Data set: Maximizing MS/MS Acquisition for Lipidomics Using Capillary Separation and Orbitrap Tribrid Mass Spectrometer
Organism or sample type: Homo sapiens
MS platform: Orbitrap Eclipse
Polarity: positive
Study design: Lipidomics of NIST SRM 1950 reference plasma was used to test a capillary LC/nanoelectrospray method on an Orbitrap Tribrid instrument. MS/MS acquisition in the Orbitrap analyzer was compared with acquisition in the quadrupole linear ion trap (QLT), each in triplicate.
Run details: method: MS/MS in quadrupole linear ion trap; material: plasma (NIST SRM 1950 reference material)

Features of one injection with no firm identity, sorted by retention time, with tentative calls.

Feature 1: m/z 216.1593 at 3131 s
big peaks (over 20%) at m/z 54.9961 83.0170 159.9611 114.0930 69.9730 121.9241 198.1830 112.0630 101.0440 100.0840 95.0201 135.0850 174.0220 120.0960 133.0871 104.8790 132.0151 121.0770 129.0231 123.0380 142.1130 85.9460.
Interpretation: Tentative composition C11H22NO3+. Much of the strong signal is not assigned to this ion.

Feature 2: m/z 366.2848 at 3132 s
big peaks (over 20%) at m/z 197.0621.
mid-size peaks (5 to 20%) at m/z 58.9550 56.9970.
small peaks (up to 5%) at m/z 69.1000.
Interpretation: Tentative composition C18H40NO6+. A better scan would help confirm this. Much of the strong signal is not assigned to this ion.

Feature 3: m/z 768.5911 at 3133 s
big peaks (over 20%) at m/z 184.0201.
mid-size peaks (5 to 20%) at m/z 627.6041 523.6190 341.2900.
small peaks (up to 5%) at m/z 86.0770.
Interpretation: Tentative composition C44H83NO7P+. Much of the strong signal is not assigned to this ion.
